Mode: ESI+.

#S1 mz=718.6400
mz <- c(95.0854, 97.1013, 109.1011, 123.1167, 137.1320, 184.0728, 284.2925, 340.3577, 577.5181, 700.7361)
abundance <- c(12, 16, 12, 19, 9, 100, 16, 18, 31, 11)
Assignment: By mass alone: 137.1320 C10H17+, 123.1167 C9H15+, 109.1011 C8H13+, 97.1013 C7H13+, 95.0854 C7H11+. Eluted at 71.6 min.

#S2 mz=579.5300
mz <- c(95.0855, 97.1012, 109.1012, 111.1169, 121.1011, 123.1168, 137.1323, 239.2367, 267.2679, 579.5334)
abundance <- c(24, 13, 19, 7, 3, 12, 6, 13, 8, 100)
annotation <- c("C7H11+", "C7H13+", "C8H13+", "C8H15+", "C9H13+", "C9H15+", "C10H17+", "C16H31O+", "C18H35O+", "precursor")
Assignment: Ion formula probably C37H71O4+. Eluted at 71.7 min.

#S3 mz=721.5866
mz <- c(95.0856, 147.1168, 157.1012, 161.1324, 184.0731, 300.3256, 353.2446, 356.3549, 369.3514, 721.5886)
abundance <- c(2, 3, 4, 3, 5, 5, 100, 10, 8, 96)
annotation <- c(NA, NA, "C12H13+", NA, NA, NA, "C22H34NaO2+", NA, NA, "precursor")
Assignment: A weak lead: CE 22:5, C49H78O2, [M+Na]+. Eluted at 71.7 min.

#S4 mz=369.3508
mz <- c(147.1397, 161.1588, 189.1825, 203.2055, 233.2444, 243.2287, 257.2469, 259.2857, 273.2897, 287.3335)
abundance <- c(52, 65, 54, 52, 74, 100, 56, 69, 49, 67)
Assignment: Ion formula C27H45+; adduct and structure open. A better scan would help confirm this. Much of the strong signal is not assigned to this ion. Eluted at 71.7 min.

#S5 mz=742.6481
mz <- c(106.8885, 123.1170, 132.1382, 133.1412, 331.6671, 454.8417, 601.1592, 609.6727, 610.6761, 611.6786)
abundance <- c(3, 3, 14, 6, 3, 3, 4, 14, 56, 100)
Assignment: Ion formula probably C51H84NO2+. A better scan would help confirm this. Much of the strong signal is not assigned to this ion. Eluted at 71.8 min.

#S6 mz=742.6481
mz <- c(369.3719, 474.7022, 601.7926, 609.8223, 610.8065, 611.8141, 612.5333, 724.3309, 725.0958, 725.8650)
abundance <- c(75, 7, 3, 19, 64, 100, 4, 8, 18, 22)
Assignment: Ion formula probably C51H84NO2+. A better scan would help confirm this. Much of the strong signal is not assigned to this ion. Eluted at 71.9 min.

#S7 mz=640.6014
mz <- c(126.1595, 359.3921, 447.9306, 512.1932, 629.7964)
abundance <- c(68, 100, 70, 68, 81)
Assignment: Ion formula probably C43H78NO2+. A better scan would help confirm this. Eluted at 71.9 min.

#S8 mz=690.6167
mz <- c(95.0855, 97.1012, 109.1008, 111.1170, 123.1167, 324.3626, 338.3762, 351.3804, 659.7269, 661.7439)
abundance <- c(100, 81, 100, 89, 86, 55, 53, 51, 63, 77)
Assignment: By mass alone: 123.1167 C9H15+, 111.1170 C8H15+, 109.1008 C8H13+, 97.1012 C7H13+, 95.0855 C7H11+. Tentative formulas, best first: C47H80NO2+, score 0.37. Eluted at 71.9 min.

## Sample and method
Source: Homo sapiens
Instrument: LTQ Orbitrap Velos
Treatment: mock infection (control)
Time: 36 h
Material: primary lung fibroblasts
Method: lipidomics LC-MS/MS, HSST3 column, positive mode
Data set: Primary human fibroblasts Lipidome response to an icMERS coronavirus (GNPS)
